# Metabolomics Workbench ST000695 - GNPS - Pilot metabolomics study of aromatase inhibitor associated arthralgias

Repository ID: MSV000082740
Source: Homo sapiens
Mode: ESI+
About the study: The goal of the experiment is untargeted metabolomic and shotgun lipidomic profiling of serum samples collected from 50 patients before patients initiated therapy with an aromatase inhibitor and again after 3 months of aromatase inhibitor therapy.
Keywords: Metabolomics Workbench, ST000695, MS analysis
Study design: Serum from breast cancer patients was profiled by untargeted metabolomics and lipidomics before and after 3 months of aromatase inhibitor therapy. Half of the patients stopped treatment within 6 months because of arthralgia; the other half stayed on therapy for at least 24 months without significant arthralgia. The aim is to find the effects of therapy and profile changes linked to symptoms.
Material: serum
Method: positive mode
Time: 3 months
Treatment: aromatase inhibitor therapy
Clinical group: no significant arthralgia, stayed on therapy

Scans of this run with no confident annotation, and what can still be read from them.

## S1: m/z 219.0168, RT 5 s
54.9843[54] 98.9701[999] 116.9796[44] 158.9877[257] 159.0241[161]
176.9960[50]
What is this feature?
Likely inorganic or metal-containing ion.

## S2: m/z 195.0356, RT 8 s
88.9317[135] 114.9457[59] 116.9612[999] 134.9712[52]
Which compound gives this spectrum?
Likely inorganic or metal-containing ion.

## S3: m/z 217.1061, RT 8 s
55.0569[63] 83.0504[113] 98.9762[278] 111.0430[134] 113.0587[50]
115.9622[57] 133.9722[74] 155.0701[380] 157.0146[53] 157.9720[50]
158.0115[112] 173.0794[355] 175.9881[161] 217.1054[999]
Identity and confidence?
Likely Lactone G (AA-DEG), O=C1CCCCC(=O)OCCOCCO1 or a close isomer (C10H16O5, [M+H]+).

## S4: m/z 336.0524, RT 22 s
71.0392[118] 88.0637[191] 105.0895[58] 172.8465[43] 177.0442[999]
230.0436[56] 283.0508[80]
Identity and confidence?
Likely metal adduct ion.

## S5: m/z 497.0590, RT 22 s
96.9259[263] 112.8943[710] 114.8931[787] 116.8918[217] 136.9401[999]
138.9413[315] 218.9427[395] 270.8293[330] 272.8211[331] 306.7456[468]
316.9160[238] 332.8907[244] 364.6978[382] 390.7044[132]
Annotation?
Likely inorganic or metal-containing ion. A better scan would help confirm this.

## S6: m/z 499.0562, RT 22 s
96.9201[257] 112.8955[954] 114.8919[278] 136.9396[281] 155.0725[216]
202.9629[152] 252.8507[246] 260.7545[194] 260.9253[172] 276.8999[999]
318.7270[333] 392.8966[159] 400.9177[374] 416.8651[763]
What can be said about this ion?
Likely inorganic or metal-containing ion. A better scan would help confirm this.

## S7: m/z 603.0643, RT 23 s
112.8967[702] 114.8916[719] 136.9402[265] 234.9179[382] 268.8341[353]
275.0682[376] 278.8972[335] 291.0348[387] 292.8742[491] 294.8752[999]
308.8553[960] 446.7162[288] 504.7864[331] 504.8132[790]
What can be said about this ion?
Likely inorganic or metal-containing ion. A better scan would help confirm this.

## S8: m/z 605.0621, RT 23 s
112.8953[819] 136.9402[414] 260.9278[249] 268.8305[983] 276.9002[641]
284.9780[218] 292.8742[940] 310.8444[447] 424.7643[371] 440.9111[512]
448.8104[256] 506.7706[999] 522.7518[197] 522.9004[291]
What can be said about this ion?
Likely inorganic or metal-containing ion.
